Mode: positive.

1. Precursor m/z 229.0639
> 110.0723; 13.3
> 111.0739; 15.2
> 116.0755; 9.8
> 124.0748; 8.0
> 125.0680; 7.2
> 128.9539; 9.8
> 129.1011; 12.2
> 130.0695; 9.0 = C6H12NS+ (loss of C3HNO3)
> 131.0160; 7.2 = C5H7O2S+ (loss of C4H6N2O)
> 135.0657; 7.4
> 138.0345; 18.9
> 139.0428; 8.5
> 144.0804; 8.5
> 154.9826; 8.0
> 158.0249; 13.6
> 158.0938; 33.0
> 167.0715; 7.4 = C9H11O3+ (loss of H2N2S)
> 168.0818; 15.4
> 185.9531; 8.0
> 186.9229; 7.7
> 187.0588; 7.7
> 188.9741; 8.2
> 189.1025; 8.5
> 195.0929; 7.4
> 204.9652; 8.8
> 212.0373; 100.0 = C9H10NO3S+ (loss of NH3)
> 214.0812; 9.0
> 229.0631; 95.2 = C9H13N2O3S+ (precursor)
Assignment: Ion formula probably C9H13N2O3S+. This spectrum alone may not be enough to confirm it. Confidence 0.55. tR 2.2 min.

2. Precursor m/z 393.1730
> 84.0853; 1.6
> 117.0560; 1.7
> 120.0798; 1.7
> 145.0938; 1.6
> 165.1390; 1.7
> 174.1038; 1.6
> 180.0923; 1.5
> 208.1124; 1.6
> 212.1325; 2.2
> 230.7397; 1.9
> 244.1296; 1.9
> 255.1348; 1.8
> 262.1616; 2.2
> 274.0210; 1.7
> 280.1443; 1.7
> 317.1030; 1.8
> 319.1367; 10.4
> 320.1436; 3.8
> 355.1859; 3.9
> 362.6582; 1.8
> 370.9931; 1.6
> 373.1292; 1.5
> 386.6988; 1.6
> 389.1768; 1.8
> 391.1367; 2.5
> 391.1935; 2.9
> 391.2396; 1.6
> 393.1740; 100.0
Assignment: Ion formula probably C22H22FN4O2+. tR 2.3 min.

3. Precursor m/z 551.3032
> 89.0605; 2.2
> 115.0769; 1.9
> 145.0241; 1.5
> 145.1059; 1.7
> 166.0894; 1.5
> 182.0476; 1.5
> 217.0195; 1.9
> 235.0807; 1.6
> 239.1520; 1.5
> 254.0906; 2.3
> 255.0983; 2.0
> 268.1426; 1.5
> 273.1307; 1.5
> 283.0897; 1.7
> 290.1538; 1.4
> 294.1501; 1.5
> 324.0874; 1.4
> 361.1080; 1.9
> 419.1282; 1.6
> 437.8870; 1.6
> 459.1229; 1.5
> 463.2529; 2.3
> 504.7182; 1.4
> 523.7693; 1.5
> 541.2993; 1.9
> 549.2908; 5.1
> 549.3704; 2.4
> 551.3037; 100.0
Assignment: Ion formula probably C24H48NaO12+. This ion alone may not settle the call. tR 3.7 min.

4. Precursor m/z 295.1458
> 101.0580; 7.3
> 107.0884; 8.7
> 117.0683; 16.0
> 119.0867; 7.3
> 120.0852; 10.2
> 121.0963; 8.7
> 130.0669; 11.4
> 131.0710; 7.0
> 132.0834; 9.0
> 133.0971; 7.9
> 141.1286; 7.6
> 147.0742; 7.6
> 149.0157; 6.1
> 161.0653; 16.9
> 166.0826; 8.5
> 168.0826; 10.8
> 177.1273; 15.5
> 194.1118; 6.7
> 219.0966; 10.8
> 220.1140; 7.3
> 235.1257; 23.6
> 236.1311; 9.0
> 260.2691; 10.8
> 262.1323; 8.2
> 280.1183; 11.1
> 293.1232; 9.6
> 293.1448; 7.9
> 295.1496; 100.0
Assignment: Mass differences fit C2H4O2 to 235.1257, C2H5NO2 to 220.1140. Small ions: 133.0971 C5H13N2O2+. tR 4.5 min.

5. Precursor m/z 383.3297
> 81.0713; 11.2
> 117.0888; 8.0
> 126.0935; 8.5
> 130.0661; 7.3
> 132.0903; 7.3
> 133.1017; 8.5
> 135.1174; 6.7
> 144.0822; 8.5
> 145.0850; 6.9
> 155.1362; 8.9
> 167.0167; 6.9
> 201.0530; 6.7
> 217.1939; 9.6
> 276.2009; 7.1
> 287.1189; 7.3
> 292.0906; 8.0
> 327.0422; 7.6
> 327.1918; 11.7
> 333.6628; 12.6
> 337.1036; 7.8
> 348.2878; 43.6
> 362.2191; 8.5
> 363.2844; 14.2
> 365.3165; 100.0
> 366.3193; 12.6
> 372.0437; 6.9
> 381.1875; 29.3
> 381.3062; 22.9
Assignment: Small ions: 135.1174 C10H15+, 133.1017 C10H13+, 130.0661 C9H8N+. tR 4.5 min.

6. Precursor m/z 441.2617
> 75.0435; 6.0 = C3H7O2+
> 101.0656; 5.3
> 116.9937; 6.9
> 128.1064; 4.7
> 133.1039; 5.2
> 135.1211; 5.2
> 145.0313; 5.3
> 155.0110; 100.0 = C3H8O5P+
> 161.0725; 5.3
> 173.0205; 39.1 = C3H10O6P+
> 173.0997; 5.5
> 174.0259; 5.0
> 189.1720; 5.5
> 199.0515; 5.3 = C9H12O3P+
> 221.0475; 5.8
> 228.1033; 5.3
> 229.0487; 42.8
> 269.2051; 5.3
> 269.2472; 8.9 = C17H33O2+
> 270.1529; 6.6
> 305.2106; 4.8 = C19H29O3+
> 358.1458; 6.9
> 404.3014; 4.7
> 415.7608; 5.3
> 435.0793; 4.7
> 439.2053; 7.8
> 439.2444; 10.8
> 441.2632; 17.6 = C20H42O8P+ (precursor)
Assignment: Ion formula probably C20H42O8P+. Confidence 0.58. tR 5.2 min.
Possible structures for C20H41O8P [M+H]+ (probability): 0.21 CCCCCCCCCCCCCC(=O)OCC(O)COP(=O)(O)OCC(C)O | 0.11 CCCCCCCCCCCCCCCC(=O)OC(COCO)COP(=O)(O)O | 0.06 CCCCCCCCCCCCCCC(=O)OCCOP(=O)(O)OCC(O)CO | 0.05 CCCCCCCCCCCCCC(=O)OCCCOP(=O)(O)OCC(O)CO | 0.57 none of these

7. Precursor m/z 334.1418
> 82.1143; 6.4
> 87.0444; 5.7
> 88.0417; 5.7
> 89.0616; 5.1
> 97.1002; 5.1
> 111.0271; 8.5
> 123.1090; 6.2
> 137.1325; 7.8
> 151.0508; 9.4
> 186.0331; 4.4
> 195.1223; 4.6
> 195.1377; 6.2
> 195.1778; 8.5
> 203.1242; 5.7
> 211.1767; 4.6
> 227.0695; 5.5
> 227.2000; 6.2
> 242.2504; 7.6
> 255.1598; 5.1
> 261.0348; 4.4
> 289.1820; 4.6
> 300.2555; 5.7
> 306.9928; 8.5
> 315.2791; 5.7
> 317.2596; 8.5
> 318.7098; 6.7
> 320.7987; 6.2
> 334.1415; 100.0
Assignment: The ion is C19H21NNaO3+. This ion alone may not settle the call. tR 5.5 min.

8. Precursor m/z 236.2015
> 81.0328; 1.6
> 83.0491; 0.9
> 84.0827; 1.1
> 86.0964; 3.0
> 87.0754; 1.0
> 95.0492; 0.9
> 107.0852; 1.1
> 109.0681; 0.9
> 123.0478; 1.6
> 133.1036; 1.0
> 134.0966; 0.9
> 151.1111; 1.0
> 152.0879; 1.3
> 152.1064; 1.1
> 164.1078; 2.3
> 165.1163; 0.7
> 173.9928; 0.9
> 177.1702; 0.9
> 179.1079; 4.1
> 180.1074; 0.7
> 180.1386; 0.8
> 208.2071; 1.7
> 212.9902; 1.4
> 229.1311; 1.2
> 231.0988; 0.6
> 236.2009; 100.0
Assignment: Ion formula probably C15H26NO+. tR 5.9 min.

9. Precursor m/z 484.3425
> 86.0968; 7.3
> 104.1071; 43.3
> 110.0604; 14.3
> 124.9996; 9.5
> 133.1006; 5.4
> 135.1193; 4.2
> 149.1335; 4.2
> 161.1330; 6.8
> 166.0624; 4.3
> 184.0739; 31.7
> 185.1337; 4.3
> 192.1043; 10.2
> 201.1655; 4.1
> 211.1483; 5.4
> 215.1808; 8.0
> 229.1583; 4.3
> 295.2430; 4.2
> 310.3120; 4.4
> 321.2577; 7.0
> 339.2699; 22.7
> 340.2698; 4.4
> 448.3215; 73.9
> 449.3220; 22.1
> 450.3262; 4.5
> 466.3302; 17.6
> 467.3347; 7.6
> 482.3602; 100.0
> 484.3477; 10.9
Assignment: Mass differences fit 2 H2O to 448.3215. Small ions: 161.1330 C12H17+, 110.0604 C6H8NO+, 104.1071 C5H14NO+, 86.0968 C5H12N+. Commonly read as 104.1071 (choline), though other structures fit. tR 6.0 min.

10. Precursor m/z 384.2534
> 81.0673; 2.1
> 86.0960; 6.3 = C5H12N+
> 95.0543; 2.0
> 95.0860; 2.8 = C7H11+
> 120.0665; 2.1
> 123.0461; 4.6
> 128.1074; 2.0
> 131.0502; 9.1 = C9H7O+
> 132.0491; 2.4
> 133.0647; 2.7 = C9H9O+
> 135.0448; 62.5 = C8H7O2+
> 136.0474; 2.6
> 149.0619; 2.1
> 161.0612; 7.4
> 162.0659; 2.2
> 175.0766; 2.8 = C11H11O2+
> 187.0789; 5.1
> 201.0930; 3.5
> 283.1704; 9.4 = C19H23O2+
> 311.1642; 3.5 = C20H23O3+ (loss of C4H11N)
> 384.2537; 100.0 = C24H34NO3+ (precursor)
Assignment: Tentatively guineensine, CC(C)CNC(=O)C=CC=CCCCCCCC=Cc1ccc2c(c1)OCO2 or a related isomer (C24H33NO3, [M+H]+). Likely class: Benzodioxoles. Confidence 0.66. tR 6.8 min.
Possible structures for C24H33NO3 [M+H]+ (probability): 0.66 guineensine, CC(C)CNC(=O)C=CC=CCCCCCCC=Cc1ccc2c(c1)OCO2 | 0.34 none of these

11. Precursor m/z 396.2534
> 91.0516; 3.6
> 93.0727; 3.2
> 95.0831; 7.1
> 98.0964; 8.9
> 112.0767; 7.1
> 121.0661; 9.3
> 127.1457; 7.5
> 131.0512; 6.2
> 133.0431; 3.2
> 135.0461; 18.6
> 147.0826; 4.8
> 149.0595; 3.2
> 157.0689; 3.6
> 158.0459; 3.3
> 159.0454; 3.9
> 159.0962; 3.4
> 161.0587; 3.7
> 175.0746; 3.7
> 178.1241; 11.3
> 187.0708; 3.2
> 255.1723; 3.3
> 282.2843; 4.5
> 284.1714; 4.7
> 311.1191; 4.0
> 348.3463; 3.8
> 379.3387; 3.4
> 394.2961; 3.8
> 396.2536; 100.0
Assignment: Ion formula probably C25H34NO3+. This scan alone may not settle the call. tR 7.0 min.

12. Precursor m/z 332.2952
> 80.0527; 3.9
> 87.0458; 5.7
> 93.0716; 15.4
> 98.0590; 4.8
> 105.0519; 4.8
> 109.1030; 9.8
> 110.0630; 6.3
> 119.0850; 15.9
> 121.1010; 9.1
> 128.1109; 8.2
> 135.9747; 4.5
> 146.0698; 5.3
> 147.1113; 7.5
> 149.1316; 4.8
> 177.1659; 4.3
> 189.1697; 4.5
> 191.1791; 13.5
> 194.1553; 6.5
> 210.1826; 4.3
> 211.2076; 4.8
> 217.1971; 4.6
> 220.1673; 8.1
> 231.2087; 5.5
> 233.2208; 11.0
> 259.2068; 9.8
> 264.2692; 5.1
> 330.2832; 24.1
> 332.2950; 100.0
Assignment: Ion formula probably C22H38NO+. tR 7.4 min.

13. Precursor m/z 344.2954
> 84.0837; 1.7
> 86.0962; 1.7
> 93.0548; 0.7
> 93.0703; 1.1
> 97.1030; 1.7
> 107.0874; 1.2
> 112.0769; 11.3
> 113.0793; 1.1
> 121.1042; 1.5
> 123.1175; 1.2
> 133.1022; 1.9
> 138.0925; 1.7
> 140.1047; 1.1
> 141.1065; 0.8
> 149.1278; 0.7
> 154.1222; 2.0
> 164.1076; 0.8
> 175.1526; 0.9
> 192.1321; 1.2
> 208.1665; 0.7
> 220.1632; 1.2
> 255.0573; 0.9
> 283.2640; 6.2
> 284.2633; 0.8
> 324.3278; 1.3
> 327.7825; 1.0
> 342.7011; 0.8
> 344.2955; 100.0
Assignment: Small ions: 164.1076 C10H14NO+, 123.1175 C9H15+, 93.0703 C7H9+, 93.0548 C3H9O3+, 86.0962 C5H12N+. tR 7.7 min.

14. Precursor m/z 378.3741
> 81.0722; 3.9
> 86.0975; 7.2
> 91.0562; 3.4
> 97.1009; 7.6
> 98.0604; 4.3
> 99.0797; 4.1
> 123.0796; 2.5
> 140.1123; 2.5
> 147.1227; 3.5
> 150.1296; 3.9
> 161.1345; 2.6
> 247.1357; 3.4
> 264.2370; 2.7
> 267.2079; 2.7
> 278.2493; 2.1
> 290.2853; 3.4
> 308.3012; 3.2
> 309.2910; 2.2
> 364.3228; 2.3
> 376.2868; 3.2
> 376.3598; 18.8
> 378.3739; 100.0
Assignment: Small ions: 98.0604 C5H8NO+, 97.1009 C7H13+. tR 8.9 min.

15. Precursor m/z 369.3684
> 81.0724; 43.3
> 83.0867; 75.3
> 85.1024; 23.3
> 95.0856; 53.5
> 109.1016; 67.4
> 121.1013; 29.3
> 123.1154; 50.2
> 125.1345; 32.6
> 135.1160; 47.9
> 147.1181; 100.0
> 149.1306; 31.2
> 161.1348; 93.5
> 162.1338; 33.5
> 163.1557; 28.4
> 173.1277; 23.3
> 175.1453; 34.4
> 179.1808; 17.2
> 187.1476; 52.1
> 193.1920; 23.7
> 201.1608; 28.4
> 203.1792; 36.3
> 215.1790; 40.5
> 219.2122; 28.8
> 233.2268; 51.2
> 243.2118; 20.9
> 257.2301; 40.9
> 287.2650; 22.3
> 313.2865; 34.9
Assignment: Small ions: 163.1557 C6H19N4O+, 121.1013 C9H13+, 109.1016 C8H13+, 95.0856 C7H11+. tR 9.6 min.

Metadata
Species: Homo sapiens
Acquired on: maXis impact HD
Study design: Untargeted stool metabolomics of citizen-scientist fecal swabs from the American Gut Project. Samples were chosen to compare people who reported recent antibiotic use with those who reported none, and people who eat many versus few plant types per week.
Material: stool (fecal swab)
Extract: 90% ethanol-water
Method: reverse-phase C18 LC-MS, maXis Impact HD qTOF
Study: American Gut Phase 1 - Metabolomics
